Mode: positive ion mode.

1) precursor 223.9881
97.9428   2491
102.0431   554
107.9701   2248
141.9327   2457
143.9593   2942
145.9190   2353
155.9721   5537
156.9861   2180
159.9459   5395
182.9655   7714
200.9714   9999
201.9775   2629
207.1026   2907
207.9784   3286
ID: Reads as inorganic or metal-containing ion. This scan alone may not settle the call. Retention 8.0 min.

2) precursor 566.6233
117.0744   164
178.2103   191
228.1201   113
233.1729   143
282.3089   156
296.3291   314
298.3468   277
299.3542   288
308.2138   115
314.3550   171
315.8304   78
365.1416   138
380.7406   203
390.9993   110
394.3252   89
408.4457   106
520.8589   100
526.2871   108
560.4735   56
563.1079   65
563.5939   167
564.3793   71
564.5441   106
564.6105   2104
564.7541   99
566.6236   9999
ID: Candidate ion formulas, none certain: C38H80NO+, score 0.38. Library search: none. Retention 8.1 min.

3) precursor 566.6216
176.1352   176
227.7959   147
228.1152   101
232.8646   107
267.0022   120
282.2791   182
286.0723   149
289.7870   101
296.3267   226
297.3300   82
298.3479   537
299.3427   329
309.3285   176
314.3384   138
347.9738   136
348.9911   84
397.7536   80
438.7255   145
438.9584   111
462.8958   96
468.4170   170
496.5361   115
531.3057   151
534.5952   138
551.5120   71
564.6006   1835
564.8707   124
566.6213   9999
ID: Candidate ion formulas, none certain: C38H80NO+, score 0.35. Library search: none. Retention 8.2 min.

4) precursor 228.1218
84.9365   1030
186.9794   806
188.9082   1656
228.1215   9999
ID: Composition C9H19NNaO4+; not identified further. Another ion of the same compound would help confirm this. Retention 8.2 min.

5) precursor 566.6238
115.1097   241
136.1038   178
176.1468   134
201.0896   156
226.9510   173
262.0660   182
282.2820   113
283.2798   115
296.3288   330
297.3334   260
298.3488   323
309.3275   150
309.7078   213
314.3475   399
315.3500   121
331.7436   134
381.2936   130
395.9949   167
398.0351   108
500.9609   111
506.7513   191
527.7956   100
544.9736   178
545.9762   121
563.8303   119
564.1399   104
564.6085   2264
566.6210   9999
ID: Best ion formula, uncertain: C38H80NO+. Retention 8.2 min.

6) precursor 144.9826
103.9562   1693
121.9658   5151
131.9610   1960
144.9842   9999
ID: Composition C5H2N2NaS+; not identified further. This scan alone may not settle the call. Retention 8.3 min.

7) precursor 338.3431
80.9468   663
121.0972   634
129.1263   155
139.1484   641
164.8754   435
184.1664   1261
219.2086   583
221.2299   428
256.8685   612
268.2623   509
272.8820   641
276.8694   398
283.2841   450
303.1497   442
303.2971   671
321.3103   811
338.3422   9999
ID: Best ion formula, uncertain: C22H44NO+. This scan alone may not settle the call. Retention 8.3 min.

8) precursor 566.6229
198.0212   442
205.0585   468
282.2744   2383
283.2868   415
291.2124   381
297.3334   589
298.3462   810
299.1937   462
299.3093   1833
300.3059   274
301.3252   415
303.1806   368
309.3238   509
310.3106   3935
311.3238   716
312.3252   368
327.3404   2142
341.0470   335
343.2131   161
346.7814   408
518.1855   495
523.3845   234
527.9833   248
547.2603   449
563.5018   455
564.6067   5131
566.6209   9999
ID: Best ion formula, uncertain: C38H80NO+. Retention 8.4 min.

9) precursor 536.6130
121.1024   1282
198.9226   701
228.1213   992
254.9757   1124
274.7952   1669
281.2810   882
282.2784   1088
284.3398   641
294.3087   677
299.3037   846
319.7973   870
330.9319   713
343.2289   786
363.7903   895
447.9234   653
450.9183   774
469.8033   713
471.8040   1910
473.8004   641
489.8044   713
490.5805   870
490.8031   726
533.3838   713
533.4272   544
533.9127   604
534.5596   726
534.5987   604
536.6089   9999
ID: Best ion formula, uncertain: C37H78N+. This scan alone may not settle the call. Retention 8.5 min.

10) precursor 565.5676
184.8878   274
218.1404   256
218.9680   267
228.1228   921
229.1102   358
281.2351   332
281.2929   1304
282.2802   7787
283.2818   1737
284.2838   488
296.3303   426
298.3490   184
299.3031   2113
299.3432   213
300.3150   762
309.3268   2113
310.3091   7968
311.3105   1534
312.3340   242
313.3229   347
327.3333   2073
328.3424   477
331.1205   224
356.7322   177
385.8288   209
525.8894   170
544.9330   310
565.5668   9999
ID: Likely N-[2-(hexadecanoylamino)ethyl]octadecanamide, CCCCCCCCCCCCCCCCCC(=O)NCCNC(=O)CCCCCCCCCCCCCCC or a close isomer (C36H72N2O2, [M+H]+). Retention 8.6 min.
Assigned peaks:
m/z 281.2929 C18H37N2+
m/z 282.2802 C18H36NO+
m/z 296.3303 C20H42N+
m/z 299.3031 C18H39N2O+
m/z 309.3268 C20H41N2+
m/z 310.3091 C20H40NO+
m/z 313.3229 C19H41N2O+
m/z 327.3333 C20H43N2O+
m/z 565.5668 C36H73N2O2+ precursor
Possible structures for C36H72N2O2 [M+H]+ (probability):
0.72 N-[2-(hexadecanoylamino)ethyl]octadecanamide, CCCCCCCCCCCCCCCCCC(=O)NCCNC(=O)CCCCCCCCCCCCCCC
0.28 something else

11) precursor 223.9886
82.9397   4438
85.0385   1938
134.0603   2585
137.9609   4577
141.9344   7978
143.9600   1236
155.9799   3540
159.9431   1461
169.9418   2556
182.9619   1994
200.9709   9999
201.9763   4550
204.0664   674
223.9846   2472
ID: Reads as inorganic or metal-containing ion. This scan alone may not settle the call. Retention 8.6 min.

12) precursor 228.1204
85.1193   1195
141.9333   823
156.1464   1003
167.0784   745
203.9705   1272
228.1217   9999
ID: Composition C9H19NNaO4+; not identified further. Another ion of the same compound would help confirm this. Retention 8.8 min.

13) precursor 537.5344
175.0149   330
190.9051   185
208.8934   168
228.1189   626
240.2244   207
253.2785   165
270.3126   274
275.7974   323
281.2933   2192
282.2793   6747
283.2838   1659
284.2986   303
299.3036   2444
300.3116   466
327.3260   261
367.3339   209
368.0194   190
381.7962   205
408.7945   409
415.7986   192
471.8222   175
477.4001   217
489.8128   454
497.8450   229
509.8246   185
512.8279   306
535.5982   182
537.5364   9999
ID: Tentatively N-[2-(hexadecanoylamino)ethyl]hexadecanamide, CCCCCCCCCCCCCCCC(=O)NCCNC(=O)CCCCCCCCCCCCCCC or a related isomer (C34H68N2O2, [M+H]+). Retention 8.8 min.
Assigned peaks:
m/z 270.3126 C18H40N+
m/z 281.2933 C18H37N2+
m/z 282.2793 C18H36NO+
m/z 299.3036 C18H39N2O+
m/z 537.5364 C34H69N2O2+ precursor
Possible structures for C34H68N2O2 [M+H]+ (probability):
0.64 N-[2-(hexadecanoylamino)ethyl]hexadecanamide, CCCCCCCCCCCCCCCC(=O)NCCNC(=O)CCCCCCCCCCCCCCC
0.36 something else

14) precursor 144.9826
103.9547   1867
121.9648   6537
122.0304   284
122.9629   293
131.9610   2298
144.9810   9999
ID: Likely iron adduct ion: FeC3H7NO2+. This scan alone may not settle the call. Retention 8.9 min.

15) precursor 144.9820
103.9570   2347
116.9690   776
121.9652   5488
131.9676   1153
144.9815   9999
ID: Likely iron adduct ion: FeC3H7NO2+. This scan alone may not settle the call. Retention 8.9 min.

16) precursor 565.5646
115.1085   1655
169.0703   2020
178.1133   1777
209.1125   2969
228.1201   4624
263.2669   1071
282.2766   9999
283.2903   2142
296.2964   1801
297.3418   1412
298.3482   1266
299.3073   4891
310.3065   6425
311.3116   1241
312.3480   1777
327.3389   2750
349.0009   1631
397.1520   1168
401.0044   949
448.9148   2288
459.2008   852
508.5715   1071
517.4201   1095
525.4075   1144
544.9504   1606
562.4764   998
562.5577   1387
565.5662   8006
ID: Tentatively N-[2-(hexadecanoylamino)ethyl]octadecanamide, CCCCCCCCCCCCCCCCCC(=O)NCCNC(=O)CCCCCCCCCCCCCCC or a related isomer (C36H72N2O2, [M+H]+). This scan alone may not settle the call. Retention 8.9 min.
Assigned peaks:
m/z 282.2766 C18H36NO+
m/z 296.2964 C19H38NO+
m/z 298.3482 C20H44N+
m/z 299.3073 C18H39N2O+
m/z 310.3065 C20H40NO+
m/z 327.3389 C20H43N2O+
m/z 565.5662 C36H73N2O2+ precursor
Possible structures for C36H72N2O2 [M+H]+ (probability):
0.69 N-[2-(hexadecanoylamino)ethyl]octadecanamide, CCCCCCCCCCCCCCCCCC(=O)NCCNC(=O)CCCCCCCCCCCCCCC
0.31 something else

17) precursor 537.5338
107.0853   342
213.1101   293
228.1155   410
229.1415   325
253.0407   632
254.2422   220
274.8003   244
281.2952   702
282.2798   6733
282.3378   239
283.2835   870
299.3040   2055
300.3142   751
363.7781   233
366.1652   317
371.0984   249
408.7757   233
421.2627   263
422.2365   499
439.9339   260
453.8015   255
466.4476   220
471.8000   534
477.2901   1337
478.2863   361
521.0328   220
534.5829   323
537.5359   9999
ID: Best ion formula, uncertain: C34H69N2O2+. Retention 8.9 min.
Assigned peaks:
m/z 107.0853 C8H11+
m/z 281.2952 C18H37N2+
m/z 282.2798 C18H36NO+
m/z 299.3040 C18H39N2O+
m/z 537.5359 C34H69N2O2+ precursor
Possible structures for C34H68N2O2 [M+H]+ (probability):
0.29 N-[2-(hexadecanoylamino)ethyl]hexadecanamide, CCCCCCCCCCCCCCCC(=O)NCCNC(=O)CCCCCCCCCCCCCCC
0.71 something else

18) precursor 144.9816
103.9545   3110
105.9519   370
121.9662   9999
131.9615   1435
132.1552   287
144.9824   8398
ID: Reads as inorganic or metal-containing ion. Retention 8.9 min.

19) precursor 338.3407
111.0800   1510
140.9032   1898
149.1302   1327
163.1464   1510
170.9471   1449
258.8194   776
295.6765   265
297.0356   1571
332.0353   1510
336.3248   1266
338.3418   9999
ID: Best ion formula, uncertain: C22H44NO+. This scan alone may not settle the call. Retention 8.9 min.

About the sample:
Mass spectrometer: maXis
Run type: blank
Dataset: skin swabs
